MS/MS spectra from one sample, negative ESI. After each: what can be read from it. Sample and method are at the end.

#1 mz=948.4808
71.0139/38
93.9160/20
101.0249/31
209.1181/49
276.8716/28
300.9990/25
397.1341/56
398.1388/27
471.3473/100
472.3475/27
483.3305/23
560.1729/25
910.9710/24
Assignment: Small ions: 101.0249 C4H5O3-, 71.0139 C3H3O2-. No confident formula. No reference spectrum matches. CE 27.5.

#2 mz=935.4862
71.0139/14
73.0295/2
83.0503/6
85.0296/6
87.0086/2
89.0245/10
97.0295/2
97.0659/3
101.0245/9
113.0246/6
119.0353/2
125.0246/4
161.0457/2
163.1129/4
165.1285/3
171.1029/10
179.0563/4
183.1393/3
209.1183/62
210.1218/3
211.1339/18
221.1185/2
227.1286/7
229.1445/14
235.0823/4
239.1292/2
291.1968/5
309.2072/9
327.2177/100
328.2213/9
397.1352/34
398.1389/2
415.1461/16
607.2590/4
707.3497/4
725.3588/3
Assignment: Small ions: 171.1029 C9H15O3-, 113.0246 C5H5O3-, 101.0245 C4H5O3-, 89.0245 C3H5O3-, 85.0296 C4H5O2-, 83.0503 C5H7O-, 71.0139 C3H3O2-. No confident formula. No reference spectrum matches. CE 27.5.

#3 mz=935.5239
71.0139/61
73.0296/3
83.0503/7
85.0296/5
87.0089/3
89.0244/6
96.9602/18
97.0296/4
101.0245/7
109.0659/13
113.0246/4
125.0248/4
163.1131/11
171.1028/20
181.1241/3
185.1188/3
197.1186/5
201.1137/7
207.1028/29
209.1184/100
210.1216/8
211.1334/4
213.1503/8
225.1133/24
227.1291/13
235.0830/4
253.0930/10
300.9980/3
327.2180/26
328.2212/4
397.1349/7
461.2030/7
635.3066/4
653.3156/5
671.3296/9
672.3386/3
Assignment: Small ions: 171.1028 C9H15O3-, 163.1131 C11H15O-, 109.0659 C7H9O-, 101.0245 C4H5O3-, 89.0244 C3H5O3-, 83.0503 C5H7O-, 71.0139 C3H3O2-. No confident formula. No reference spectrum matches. CE 27.5.

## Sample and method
Study organism: Syzygium hancei
Acquired on: Q Exactive
Data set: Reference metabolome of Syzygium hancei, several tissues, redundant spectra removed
